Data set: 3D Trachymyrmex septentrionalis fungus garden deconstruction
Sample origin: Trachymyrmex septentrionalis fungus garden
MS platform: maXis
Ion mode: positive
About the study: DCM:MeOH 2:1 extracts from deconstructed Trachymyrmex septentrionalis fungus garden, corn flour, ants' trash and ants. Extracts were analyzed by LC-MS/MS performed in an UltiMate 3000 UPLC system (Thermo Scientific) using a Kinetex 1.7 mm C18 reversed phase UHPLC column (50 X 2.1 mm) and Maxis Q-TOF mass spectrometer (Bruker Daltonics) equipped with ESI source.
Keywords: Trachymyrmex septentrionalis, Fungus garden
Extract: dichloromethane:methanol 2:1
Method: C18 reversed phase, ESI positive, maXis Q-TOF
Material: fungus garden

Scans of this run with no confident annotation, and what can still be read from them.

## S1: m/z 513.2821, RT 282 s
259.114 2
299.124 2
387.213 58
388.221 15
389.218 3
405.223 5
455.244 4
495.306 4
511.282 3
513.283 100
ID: Tentative composition C28H42NaO7+. A better scan would help confirm this.
Fragment ions: m/z 259.114 C19H15O+; m/z 387.213 C21H32NaO5+ (loss of C7H10O2); m/z 405.223 C21H34NaO6+ (loss of C7H8O); m/z 513.283 C28H42NaO7+ (precursor)

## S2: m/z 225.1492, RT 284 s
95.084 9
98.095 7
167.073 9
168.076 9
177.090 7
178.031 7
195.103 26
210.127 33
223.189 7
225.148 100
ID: Tentative composition C13H21O3+.

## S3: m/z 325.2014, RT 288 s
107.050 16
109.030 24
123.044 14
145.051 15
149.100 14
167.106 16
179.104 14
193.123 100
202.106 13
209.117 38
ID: Tentative composition C18H29O5+.
Fragment ions: m/z 107.050 C7H7O+; m/z 123.044 C7H7O2+; m/z 145.051 C6H9O4+ (loss of C12H20O); m/z 193.123 C12H17O2+ (loss of C6H12O3); m/z 209.117 C12H17O3+ (loss of C6H12O2)
Possible structures for C18H28O5 [M+H]+ (probability): CC(C)(C)c1ccc2c(c1)OCCOCCOCCOCCO2, p=0.44; other, p=0.56

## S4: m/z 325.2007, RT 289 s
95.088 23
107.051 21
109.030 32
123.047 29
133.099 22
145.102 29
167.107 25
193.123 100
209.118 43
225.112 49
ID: C18H29O5+; most likely C18H28O5 as [M+H]+. No structure assigned.
Fragment ions: m/z 107.051 C7H7O+; m/z 145.102 C11H13+ (loss of C7H16O5); m/z 167.107 C10H15O2+ (loss of C8H14O3); m/z 193.123 C12H17O2+ (loss of C6H12O3); m/z 209.118 C12H17O3+ (loss of C6H12O2); m/z 225.112 C12H17O4+ (loss of C6H12O)
Possible structures for C18H28O5 [M+H]+ (probability): CC(C)(C)c1ccc2c(c1)OCCOCCOCCOCCO2, p=0.19; CCC(C)(C)C(=O)OC12CC3CC(OC)(CC(C1)C(=O)CO3)C2, p=0.07; COC1C=CC(C)(O)C=CC(=O)OC(C)C(C)CCC2OC12C, p=0.04; other, p=0.70

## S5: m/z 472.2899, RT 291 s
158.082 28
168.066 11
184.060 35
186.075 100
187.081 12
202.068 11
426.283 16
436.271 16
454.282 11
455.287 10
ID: C24H42NO8+; most likely C24H41NO8 as [M+H]+. No structure assigned. A better scan would help confirm this.
Fragment ions: m/z 158.082 C7H12NO3+; m/z 168.066 C8H10NO3+; m/z 184.060 C8H10NO4+; m/z 186.075 C8H12NO4+; m/z 436.271 C24H38NO6+ (loss of 2 H2O); m/z 454.282 C24H40NO7+ (loss of H2O)

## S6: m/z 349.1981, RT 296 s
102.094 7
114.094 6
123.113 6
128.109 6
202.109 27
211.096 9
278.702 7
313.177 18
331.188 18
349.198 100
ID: Precursor loses H2O to 331.188, 2 H2O to 313.177. Ranked ion formulas (unconfirmed): C15H29N2O7+ (29% of fragment height). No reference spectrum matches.

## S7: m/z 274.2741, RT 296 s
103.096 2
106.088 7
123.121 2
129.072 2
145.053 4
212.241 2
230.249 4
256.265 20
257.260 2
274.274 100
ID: C16H36NO2+; most likely C16H35NO2 as [M+H]+. No structure assigned.
Fragment ions: m/z 230.249 C14H32NO+ (loss of C2H4O); m/z 256.265 C16H34NO+ (loss of H2O); m/z 274.274 C16H36NO2+ (precursor)
Possible structures (probability): Palmitic acid, CCCCCCCCCCCCCCCC(=O)O as [M+NH4]+, p=0.10; Lauryldiethanolamine, CCCCCCCCCCCCN(CCO)CCO as [M+H]+, p=0.07; other, p=0.83

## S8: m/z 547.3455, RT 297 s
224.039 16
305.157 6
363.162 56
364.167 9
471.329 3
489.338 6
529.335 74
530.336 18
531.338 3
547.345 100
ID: Precursor loses H2O to 529.335. No formula scored well. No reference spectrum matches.

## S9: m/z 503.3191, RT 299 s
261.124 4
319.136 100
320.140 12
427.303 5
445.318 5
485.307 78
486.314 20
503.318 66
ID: C24H48NaO9+; most likely C24H48O9 as [M+Na]+. No structure assigned.
Fragment ions: m/z 319.136 C12H24NaO8+ (loss of C12H24O); m/z 427.303 C22H44NaO6+ (loss of C2H4O3); m/z 485.307 C24H46NaO8+ (loss of H2O); m/z 503.318 C24H48NaO9+ (precursor)

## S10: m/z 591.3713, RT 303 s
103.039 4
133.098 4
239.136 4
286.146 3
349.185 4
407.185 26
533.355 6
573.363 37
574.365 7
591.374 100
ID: Precursor loses H2O to 573.363. By mass alone: 103.039 C4H7O3+. No formula scored well. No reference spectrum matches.

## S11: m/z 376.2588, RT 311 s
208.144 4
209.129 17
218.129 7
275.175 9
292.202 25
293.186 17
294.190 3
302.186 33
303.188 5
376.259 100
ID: [M+H]+ of C21H33N3O3, probably CC(C)(C)C(=O)Nc1cc(NC(=O)C(C)(C)C)cc(NC(=O)C(C)(C)C)c1. Likely class: Benzene and substituted derivatives.
Fragment ions: m/z 208.144 C11H18N3O+ (loss of C10H16O2); m/z 209.129 C11H17N2O2+ (loss of C10H17NO); m/z 218.129 C12H16N3O+ (loss of C9H18O2); m/z 275.175 C16H23N2O2+ (*c1cc(NC(=O)C(C)(C)C)cc(NC(=O)C(C)(C)C)c1); m/z 292.202 C16H26N3O2+ (*Nc1cc(NC(=O)C(C)(C)C)cc(NC(=O)C(C)(C)C)c1); m/z 293.186 C16H25N2O3+ (loss of C5H9N); m/z 302.186 C17H24N3O2+ (loss of C4H10O); m/z 376.259 C21H34N3O3+ (precursor)
Possible structures for C21H33N3O3 [M+H]+ (probability): CC(C)(C)C(=O)Nc1cc(NC(=O)C(C)(C)C)cc(NC(=O)C(C)(C)C)c1, p=0.71; other, p=0.29

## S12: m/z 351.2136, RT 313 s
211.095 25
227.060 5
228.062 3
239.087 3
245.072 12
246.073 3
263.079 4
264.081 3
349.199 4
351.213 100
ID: Tentatively the lipid FA 18:2;O3 (C18H32O5, [M+Na]+).

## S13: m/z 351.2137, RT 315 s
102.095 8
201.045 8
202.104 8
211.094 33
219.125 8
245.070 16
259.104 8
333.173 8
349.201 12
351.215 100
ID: Ion formula C18H32NaO5+; adduct and structure open. A better scan would help confirm this.

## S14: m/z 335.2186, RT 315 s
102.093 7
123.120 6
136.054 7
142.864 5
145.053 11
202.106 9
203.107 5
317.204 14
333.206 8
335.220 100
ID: Tentative composition C18H32NaO4+. A better scan would help confirm this.

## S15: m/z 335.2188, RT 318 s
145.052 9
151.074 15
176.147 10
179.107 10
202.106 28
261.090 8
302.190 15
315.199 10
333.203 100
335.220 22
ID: Tentative composition C18H32NaO4+.
